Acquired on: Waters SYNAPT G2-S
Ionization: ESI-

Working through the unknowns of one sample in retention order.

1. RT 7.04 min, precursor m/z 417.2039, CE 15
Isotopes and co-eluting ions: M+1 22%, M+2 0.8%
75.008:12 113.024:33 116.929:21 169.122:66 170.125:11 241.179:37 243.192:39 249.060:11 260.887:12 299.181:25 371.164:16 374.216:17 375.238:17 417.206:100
Mass differences fit C2H6O to 371.164.

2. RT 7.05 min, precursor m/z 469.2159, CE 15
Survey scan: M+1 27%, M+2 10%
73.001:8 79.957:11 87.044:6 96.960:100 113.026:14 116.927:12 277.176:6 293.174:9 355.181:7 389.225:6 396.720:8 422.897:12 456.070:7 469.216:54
Ranked ion formulas (unconfirmed): C26H33N2O4S-, score 0.15.

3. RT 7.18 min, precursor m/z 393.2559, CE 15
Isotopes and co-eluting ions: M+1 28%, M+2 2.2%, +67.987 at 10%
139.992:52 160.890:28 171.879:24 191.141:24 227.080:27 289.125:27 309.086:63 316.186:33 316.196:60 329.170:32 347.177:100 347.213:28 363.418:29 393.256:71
Mass differences fit C2H6O to 347.213.

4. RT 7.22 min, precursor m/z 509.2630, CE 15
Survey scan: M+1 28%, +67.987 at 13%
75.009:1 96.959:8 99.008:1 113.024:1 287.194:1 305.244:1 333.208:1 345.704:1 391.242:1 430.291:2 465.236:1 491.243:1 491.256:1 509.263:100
Mass differences fit H2O to 491.256.

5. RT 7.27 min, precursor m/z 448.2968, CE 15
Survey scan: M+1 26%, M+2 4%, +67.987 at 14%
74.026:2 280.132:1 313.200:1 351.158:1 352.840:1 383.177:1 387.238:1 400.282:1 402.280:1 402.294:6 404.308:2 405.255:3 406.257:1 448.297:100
Best ion formula, uncertain: C26H40NO5-. What was isolated is the M+2 isotope of that ion.

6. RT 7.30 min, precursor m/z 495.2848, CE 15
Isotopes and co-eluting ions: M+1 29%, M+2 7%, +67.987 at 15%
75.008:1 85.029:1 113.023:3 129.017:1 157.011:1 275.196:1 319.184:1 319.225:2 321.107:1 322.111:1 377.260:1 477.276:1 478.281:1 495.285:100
Mass differences fit H2O to 477.276.

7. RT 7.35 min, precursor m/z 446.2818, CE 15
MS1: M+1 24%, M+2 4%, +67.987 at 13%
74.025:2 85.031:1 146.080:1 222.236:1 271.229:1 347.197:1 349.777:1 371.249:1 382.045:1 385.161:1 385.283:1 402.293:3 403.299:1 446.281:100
Mass differences fit CO2 to 402.293, C2H5NO2 to 371.249.

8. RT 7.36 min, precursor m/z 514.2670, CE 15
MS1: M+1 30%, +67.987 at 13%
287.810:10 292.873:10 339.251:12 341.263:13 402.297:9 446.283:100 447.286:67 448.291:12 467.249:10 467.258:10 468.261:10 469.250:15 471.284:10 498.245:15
Mass differences fit CH2O2 to 468.261.
